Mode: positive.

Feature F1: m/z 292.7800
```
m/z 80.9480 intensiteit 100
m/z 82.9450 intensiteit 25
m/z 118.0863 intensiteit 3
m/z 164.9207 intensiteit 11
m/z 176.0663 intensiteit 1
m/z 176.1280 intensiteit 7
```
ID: Likely inorganic or metal-containing ion. RT 19 s.

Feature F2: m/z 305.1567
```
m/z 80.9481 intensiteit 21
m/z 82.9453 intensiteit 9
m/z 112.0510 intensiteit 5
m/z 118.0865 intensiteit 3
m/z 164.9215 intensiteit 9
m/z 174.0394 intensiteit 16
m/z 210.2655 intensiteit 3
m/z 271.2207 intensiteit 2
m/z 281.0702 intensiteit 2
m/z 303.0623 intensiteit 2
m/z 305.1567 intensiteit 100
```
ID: Tentative composition C12H26NaO7+. Another ion of the same compound would help confirm this. RT 19 s.

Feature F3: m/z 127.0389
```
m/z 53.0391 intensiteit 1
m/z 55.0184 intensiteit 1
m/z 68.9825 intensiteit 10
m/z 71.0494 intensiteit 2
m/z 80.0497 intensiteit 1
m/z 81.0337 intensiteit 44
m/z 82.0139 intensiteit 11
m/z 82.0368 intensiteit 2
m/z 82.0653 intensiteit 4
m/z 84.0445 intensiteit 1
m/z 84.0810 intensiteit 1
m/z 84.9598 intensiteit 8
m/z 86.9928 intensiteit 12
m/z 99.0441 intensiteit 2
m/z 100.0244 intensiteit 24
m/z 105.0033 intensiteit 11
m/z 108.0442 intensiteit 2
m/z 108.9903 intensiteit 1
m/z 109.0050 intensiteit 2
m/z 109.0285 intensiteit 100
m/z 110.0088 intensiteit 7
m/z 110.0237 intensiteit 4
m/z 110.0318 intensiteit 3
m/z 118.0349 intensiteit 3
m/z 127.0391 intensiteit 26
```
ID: Mass differences fit H2O to 109.0285, CH2O2 to 81.0337. Composition C6H7O3+; not identified further. This scan alone may not settle the call. RT 19 s.

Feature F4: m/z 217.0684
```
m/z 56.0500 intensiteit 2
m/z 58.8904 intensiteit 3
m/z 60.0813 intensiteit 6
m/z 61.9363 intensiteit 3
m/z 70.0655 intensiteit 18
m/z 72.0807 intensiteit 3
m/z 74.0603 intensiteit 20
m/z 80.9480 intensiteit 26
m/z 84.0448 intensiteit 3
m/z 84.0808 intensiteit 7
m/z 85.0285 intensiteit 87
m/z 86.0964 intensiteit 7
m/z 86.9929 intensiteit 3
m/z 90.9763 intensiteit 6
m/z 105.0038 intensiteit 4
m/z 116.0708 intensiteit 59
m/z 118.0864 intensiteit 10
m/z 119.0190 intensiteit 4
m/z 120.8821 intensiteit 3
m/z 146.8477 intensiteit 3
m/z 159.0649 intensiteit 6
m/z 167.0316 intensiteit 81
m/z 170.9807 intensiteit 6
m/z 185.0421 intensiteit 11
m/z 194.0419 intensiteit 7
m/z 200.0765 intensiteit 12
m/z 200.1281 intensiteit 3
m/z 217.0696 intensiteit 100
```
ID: Mass differences fit CH4O to 185.0421. Low-mass fragments fit 74.0603 C3H8NO+, 70.0655 C4H8N+. Possible markers: 70.0655 (proline immonium). RT 20 s.

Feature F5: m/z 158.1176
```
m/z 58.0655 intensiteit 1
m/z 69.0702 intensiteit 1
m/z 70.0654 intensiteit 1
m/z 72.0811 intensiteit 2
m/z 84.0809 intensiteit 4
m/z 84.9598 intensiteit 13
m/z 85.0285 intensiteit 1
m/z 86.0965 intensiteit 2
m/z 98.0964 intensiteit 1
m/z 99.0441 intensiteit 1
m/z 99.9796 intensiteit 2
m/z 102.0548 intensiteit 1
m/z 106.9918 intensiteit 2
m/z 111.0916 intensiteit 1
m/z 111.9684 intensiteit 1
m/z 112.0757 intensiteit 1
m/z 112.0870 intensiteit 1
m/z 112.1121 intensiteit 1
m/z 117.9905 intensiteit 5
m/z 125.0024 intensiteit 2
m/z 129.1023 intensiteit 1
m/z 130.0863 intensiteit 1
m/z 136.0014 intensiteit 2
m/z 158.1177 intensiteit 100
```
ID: Mass differences fit CH2O2 to 112.1121. Assigned ions: 130.0863 C6H12NO2+, 112.1121 C7H14N+, 86.0965 C5H12N+, 84.0809 C5H10N+, 72.0811 C4H10N+, 69.0702 C5H9+. Tentative composition C8H16NO2+. RT 21 s.

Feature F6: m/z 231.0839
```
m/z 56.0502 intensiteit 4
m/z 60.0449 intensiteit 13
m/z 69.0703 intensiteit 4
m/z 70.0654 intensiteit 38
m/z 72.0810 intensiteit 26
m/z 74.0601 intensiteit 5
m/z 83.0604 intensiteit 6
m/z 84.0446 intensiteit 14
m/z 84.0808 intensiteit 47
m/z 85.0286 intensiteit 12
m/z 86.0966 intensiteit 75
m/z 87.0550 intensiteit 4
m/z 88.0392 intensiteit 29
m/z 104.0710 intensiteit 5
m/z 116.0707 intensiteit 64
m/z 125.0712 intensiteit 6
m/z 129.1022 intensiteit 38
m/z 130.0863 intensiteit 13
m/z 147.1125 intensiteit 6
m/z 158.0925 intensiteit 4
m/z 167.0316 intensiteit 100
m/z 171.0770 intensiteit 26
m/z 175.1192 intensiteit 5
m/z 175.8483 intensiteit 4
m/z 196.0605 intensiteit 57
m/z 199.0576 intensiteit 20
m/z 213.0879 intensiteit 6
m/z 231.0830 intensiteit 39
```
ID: Mass differences fit CH4O to 199.0576. Low-mass fragments fit 125.0712 C6H9N2O+, 88.0392 C3H6NO2+, 84.0808 C5H10N+, 84.0446 C4H6NO+, 83.0604 C4H7N2+, 72.0810 C4H10N+, 70.0654 C4H8N+, 60.0449 C2H6NO+. Possible markers: 84.0808 (lysine or pipecolate immonium), 70.0654 (proline immonium). RT 22 s.

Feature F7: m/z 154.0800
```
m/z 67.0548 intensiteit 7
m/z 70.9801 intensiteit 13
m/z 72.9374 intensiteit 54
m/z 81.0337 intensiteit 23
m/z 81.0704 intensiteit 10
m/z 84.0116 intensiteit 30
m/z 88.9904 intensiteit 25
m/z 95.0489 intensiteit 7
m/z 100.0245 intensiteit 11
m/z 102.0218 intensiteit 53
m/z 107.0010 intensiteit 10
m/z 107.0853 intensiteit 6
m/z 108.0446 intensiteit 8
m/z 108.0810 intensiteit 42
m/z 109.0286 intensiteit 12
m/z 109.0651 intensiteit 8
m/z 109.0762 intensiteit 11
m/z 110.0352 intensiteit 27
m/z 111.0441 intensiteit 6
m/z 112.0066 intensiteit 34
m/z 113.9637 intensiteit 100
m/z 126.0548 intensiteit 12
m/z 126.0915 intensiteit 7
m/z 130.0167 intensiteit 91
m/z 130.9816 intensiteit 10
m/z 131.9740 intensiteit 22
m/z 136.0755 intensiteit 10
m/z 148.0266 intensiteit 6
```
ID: Low-mass fragments fit 107.0853 C8H11+, 81.0704 C6H9+. RT 22 s.

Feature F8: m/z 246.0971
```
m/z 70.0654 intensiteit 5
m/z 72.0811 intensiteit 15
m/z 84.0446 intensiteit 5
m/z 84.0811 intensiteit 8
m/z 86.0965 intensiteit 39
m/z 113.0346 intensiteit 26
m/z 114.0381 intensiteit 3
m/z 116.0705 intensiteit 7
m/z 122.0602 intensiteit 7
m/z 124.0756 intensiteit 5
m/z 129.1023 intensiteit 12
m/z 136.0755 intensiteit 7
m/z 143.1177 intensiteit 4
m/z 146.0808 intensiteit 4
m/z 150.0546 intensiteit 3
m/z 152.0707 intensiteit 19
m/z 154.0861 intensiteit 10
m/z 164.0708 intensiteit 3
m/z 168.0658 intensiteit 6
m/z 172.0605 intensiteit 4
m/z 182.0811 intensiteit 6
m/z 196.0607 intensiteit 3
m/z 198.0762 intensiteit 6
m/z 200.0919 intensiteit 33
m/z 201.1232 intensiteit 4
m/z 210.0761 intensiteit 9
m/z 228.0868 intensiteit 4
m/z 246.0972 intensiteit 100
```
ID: Mass differences fit 2 H2O to 210.0761, CH2O2 to 200.0919, CH2O2 + H2O to 182.0811, C6H10O5 to 84.0446. Peaks explained: 200.0919 C9H14NO4+, 86.0965 C5H12N+. Likely formula C10H15NO6 ([M+H]+, ion C10H16NO6+). RT 22 s.
Ranked candidates for C10H15NO6 [M+H]+: Mycosporine glycine, COC1=C(NCC(=O)O)CC(O)(CO)CC1=O 0.28 | not listed 0.72

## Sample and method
Source given for the study: environmental samples
MS platform: Q Exactive
Preparation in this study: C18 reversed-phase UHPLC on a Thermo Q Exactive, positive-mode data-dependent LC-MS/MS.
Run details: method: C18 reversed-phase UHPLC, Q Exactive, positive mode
Dataset: EMP 500 Metabolomics
Tags: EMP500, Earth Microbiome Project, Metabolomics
